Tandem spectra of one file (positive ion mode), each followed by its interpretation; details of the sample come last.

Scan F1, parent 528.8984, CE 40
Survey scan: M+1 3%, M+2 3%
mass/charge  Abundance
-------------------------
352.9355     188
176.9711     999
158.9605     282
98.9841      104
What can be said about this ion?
Likely inorganic or metal-containing ion. Estimated probability 0.80. tR 12.0 min.

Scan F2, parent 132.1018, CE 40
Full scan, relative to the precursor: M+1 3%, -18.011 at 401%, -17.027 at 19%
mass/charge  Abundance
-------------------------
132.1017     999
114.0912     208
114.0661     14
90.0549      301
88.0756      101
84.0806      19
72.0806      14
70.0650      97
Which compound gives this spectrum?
Tentatively 4-(2-Hydroxyethyl)morpholine, OCCN1CCOCC1 or a related isomer (C6H13NO2, [M+H]+). Estimated probability 0.52. tR 12.0 min.
Structure candidates for C6H13NO2 [M+H]+, most likely first: 4-(2-Hydroxyethyl)morpholine, OCCN1CCOCC1: 52% | none of these: 48%
Peak formulas, by exact mass: 132.1017 = C6H14NO2+ precursor | 114.0912 = C6H12NO+ (loss of H2O) | 90.0549 = C3H8NO2+ (loss of C3H6) | 88.0756 = C4H10NO+ (loss of C2H4O) | 84.0806 = C5H10N+ (loss of CH4O2) | 72.0806 = C4H10N+ (loss of C2H4O2) | 70.0650 = C4H8N+ (loss of C2H6O2)

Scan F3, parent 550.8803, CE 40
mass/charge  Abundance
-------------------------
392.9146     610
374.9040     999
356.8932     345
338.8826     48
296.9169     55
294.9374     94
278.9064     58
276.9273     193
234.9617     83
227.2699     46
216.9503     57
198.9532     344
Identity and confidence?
Likely inorganic or metal-containing ion. Estimated probability 0.80. The spectrum may be mixed. tR 12.0 min.

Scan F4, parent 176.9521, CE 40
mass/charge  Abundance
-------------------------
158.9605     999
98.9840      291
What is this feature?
Likely inorganic or metal-containing ion. Estimated probability 0.80. The spectrum may be mixed. tR 12.0 min.

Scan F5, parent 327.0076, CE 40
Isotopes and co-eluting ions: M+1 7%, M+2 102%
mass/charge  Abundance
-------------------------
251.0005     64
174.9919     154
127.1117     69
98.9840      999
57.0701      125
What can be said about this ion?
Best ion formula, uncertain: C9H19Cl3O4P+. Likely class: Organic phosphoric acids and derivatives. Estimated probability 0.88. tR 12.0 min.
Structure candidates for C9H18Cl3O4P [M+H]+, most likely first: Tris(1-chloro-2-propyl)phosphate, CC(CCl)OP(=O)(OC(C)CCl)OC(C)CCl: 30% | Tris(2-chloropropyl) phosphate, CC(Cl)COP(=O)(OCC(C)Cl)OCC(C)Cl: 4% | none of these: 66%
Peak formulas, by exact mass: 127.1117 = C8H15O+ | 57.0701 = C4H9+

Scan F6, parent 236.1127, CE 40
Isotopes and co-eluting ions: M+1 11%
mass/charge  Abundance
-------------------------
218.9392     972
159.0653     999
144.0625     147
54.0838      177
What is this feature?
Tentatively triacetin, CC(=O)OCC(COC(C)=O)OC(C)=O or a related isomer (C9H14O6, [M+NH4]+). tR 12.0 min.

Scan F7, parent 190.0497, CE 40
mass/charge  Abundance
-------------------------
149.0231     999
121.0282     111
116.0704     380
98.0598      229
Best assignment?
Best ion formula, uncertain: C10H8NO3+. Estimated probability 0.86. The spectrum may be mixed. tR 12.0 min.
Peak formulas, by exact mass: 149.0231 = C8H5O3+ (loss of C2H3N) | 121.0282 = C7H5O2+ (loss of C3H3NO)

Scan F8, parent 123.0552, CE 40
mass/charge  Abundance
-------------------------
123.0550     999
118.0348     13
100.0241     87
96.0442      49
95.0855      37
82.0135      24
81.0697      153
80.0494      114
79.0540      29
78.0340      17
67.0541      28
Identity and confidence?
Tentatively Nicotinamide, NC(=O)c1cccnc1 (C6H6N2O, [M+H]+). The spectrum may be mixed. tR 12.0 min.

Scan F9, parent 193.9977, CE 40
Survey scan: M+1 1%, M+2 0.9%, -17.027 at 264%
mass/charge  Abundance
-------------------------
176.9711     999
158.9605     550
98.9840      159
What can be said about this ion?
[M+NH4]+ of CH6O6P2, probably Medronic acid, O=P(O)(O)CP(=O)(O)O. Likely class: Organic phosphonic acids and derivatives. Estimated probability 0.80. tR 12.0 min.
Structure candidates for CH6O6P2 [M+NH4]+, most likely first: Medronic acid, O=P(O)(O)CP(=O)(O)O: 80% | none of these: 20%
Peak formulas, by exact mass: 176.9711 = CH7O6P2+ (loss of NH3) | 158.9605 = CH5O5P2+ (loss of H2O + NH3)

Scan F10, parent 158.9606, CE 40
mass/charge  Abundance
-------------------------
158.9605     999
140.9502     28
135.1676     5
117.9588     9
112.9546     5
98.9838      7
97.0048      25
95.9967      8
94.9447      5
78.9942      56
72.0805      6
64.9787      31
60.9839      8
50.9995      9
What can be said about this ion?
Composition CH5O5P2+; not identified further. Likely class: Organic phosphonic acids and derivatives. This scan alone may not settle the call. Estimated probability 0.92. tR 12.1 min.
Structure candidates, most likely first: Medronic acid, O=P(O)(O)CP(=O)(O)O as [M+H-H2O]+: 30% | O=P1(O)CP(=O)(O)O1 as [M+H]+: 10% | O=P(=O)CP(=O)(O)O as [M+H]+: 7% | CP1(=O)OP(=O)(O)O1 as [M+H]+: 3% | none of these: 50%
Peak formulas, by exact mass: 158.9605 = CH5O5P2+ precursor | 140.9502 = CH3O4P2+ (loss of H2O) | 112.9546 = H3O3P2+ (loss of CH2O2)

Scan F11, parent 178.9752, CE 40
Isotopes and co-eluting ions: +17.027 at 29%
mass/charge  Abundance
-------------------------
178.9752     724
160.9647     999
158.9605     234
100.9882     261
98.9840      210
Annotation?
Likely inorganic or metal-containing ion. Estimated probability 0.80. tR 12.1 min.

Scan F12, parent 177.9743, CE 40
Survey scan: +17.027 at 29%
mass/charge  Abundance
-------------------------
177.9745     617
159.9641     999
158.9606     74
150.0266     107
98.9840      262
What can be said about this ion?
Composition CH7O6P2+; not identified further. What was isolated is the M+1 isotope of that ion. tR 12.1 min.

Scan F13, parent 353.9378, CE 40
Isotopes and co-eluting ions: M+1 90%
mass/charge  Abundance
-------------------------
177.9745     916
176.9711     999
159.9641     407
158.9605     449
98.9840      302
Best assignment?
Likely inorganic or metal-containing ion. Estimated probability 0.80. tR 12.1 min.

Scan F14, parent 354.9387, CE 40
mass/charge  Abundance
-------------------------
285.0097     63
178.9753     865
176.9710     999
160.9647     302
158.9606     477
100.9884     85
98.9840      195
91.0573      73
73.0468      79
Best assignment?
Likely inorganic or metal-containing ion. Estimated probability 0.80. tR 12.1 min.

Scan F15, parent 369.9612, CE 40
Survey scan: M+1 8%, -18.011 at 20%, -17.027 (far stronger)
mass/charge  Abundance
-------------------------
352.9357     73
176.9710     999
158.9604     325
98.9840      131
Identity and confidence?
Likely inorganic or metal-containing ion. Estimated probability 0.80. tR 12.1 min.

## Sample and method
Mass spectrometer: Thermo Q Exactive HF-X Orbitrap
Run type: pooled QC
Method: data-dependent MS/MS, positive mode
Run details: material: Brain; chromatography: HILIC; SeQuant ZIC- pHILIC (150 x 2.1mm,5um)
Project: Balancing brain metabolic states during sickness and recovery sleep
